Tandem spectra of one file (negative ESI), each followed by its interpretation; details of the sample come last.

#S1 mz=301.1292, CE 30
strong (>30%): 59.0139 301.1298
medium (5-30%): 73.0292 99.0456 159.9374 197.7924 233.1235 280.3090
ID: Best ion formula, uncertain: C14H21O7-. The spectrum may be mixed. Eluted at 819 s.
Peaks: 59.0139 = C2H3O2-; 73.0292 = C3H5O2-; 99.0456 = C5H7O2-; 301.1298 = precursor

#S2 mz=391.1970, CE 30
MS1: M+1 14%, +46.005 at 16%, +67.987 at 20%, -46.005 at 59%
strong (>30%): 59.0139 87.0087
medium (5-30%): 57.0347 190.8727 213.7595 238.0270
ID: Best ion formula, uncertain: C18H31O9-. Eluted at 819 s.
Peaks: 57.0347 = C3H5O-; 59.0139 = C2H3O2-; 87.0087 = C3H3O3-

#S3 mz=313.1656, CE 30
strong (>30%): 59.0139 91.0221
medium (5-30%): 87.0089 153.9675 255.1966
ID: Best ion formula, uncertain: C16H25O6-. This scan alone may not settle the call. The spectrum may be mixed. Eluted at 819 s.
Peaks: 59.0139 = C2H3O2-; 87.0089 = C3H3O3-

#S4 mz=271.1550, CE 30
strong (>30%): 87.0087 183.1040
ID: Best ion formula, uncertain: C14H23O5-. The spectrum may be mixed. Eluted at 819 s.
Peaks: 87.0087 = C3H3O3-

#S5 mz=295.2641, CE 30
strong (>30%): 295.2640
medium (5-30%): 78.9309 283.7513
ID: Best ion formula, uncertain: C19H35O2-. May be an in-source fragment. The spectrum may be mixed. Eluted at 819 s.

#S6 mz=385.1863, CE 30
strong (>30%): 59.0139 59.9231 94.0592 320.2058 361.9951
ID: Best ion formula, uncertain: C19H29O8-. This scan alone may not settle the call. Much of the strong signal is not assigned to this ion. The spectrum may be mixed. Eluted at 819 s.

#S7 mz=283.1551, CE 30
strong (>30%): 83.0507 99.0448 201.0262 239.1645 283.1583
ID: Best ion formula, uncertain: C15H23O5-. This scan alone may not settle the call. The spectrum may be mixed. Eluted at 819 s.
Peaks: 83.0507 = C5H7O-; 99.0448 = C5H7O2-; 239.1645 = C14H23O3- loss of CO2; 283.1583 = precursor

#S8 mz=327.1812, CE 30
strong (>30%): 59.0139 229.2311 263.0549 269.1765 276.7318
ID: Best ion formula, uncertain: C17H27O6-. The spectrum may be mixed. Eluted at 819 s.
Peaks: 59.0139 = C2H3O2-; 269.1765 = C15H25O4- loss of C2H2O2

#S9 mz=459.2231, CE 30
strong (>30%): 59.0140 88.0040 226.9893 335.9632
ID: Ion formula C22H35O10-; adduct and structure open. This scan alone may not settle the call. The spectrum may be mixed. Eluted at 819 s.

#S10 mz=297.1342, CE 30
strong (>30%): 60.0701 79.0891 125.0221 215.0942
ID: Best ion formula, uncertain: C15H21O6-. This scan alone may not settle the call. The spectrum may be mixed. Eluted at 819 s.

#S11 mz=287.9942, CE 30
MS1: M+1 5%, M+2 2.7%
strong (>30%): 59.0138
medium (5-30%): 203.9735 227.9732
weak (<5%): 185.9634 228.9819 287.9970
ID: Mass differences fit C2H4O2 to 227.9732. Formula candidates: C6H11NO8PS- (score 0.84, explains 100%). Top candidate: [M-H]- of C6H12NO8PS. Assuming C6H11NO8PS-: fragments: 227.9732 C4H7NO6PS-, 203.9735 C2H7NO6PS-, 59.0138 C2H3O2-. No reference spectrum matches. Eluted at 820 s.

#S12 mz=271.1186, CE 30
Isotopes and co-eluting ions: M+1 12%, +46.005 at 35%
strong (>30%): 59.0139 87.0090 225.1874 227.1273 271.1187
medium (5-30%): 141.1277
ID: Best ion formula, uncertain: C13H19O6-. Eluted at 820 s.
Ranked candidates for C13H20O6 [M-H]-: Asperitaconic acid B, C=C(C(=O)O)C(CCCCCCOC(C)=O)C(=O)O: 0.09; 6-Acetoxy-piliformic-acid, CC(=O)OCCCCCC=C(C(=O)O)C(C)C(=O)O: 0.07; not listed: 0.84
Peaks: 59.0139 = C2H3O2-; 87.0090 = C3H3O3-; 141.1277 = C9H17O-; 271.1187 = precursor

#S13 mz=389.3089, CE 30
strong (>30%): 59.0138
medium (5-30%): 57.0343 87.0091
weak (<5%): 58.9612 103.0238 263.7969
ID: Formula candidates: C22H45O3S- (score 0.37, explains 69%). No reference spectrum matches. The spectrum may be mixed. Eluted at 820 s.

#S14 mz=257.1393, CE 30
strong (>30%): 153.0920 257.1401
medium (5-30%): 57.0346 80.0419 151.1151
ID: Best ion formula, uncertain: C13H21O5-. The spectrum may be mixed. Eluted at 820 s.
Ranked candidates for C13H22O5 [M-H]-: 3-oxo-4,4-di(propan-2-yloxy)hept-6-enoic acid, C=CCC(OC(C)C)(OC(C)C)C(=O)CC(=O)O: 0.09; 2-cyclopentyl-6-hydroxy-2-methoxycarbonylhexanoic acid, COC(=O)C(CCCCO)(C(=O)O)C1CCCC1: 0.04; not listed: 0.87
Peaks: 57.0346 = C3H5O-; 153.0920 = C9H13O2-; 257.1401 = precursor

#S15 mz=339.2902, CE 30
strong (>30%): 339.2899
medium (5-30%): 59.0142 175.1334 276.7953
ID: Best ion formula, uncertain: C21H39O3-. The spectrum may be mixed. Eluted at 820 s.
Peaks: 59.0142 = C2H3O2-; 175.1334 = C9H19O3-; 339.2899 = precursor

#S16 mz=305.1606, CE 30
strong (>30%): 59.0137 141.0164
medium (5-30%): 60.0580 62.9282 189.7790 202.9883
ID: Best ion formula, uncertain: C14H25O7-. This scan alone may not settle the call. Much of the strong signal is not assigned to this ion. The spectrum may be mixed. Eluted at 820 s.

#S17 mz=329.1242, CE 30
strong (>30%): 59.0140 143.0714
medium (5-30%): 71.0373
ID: Ion formula C15H21O8-; adduct and structure open. This scan alone may not settle the call. The spectrum may be mixed. Eluted at 820 s.
Peaks: 59.0140 = C2H3O2-; 143.0714 = C7H11O3-

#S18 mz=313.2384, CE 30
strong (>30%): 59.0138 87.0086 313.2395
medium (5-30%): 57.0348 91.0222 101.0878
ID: Best ion formula, uncertain: C18H33O4-. The spectrum may be mixed. Eluted at 821 s.
Peaks: 57.0348 = C3H5O-; 59.0138 = C2H3O2-; 87.0086 = C3H3O3-; 313.2395 = precursor

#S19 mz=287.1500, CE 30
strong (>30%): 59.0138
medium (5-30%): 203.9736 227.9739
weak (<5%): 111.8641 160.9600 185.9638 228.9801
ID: Best ion formula, uncertain: C14H23O6-. The spectrum may be mixed. Eluted at 821 s.
Peaks: 59.0138 = C2H3O2-

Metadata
Species: Caenorhabditis elegans
Instrument: Thermo Orbitrap ID-X Tribrid
Genotype: osm-8(dr170) mutant
Material: whole worms (day 1 adults)
Time: day 1 adult
Medium: NGM plates with OP50, 51 mM NaCl
Method: negative mode lipidomics, C18
Sample: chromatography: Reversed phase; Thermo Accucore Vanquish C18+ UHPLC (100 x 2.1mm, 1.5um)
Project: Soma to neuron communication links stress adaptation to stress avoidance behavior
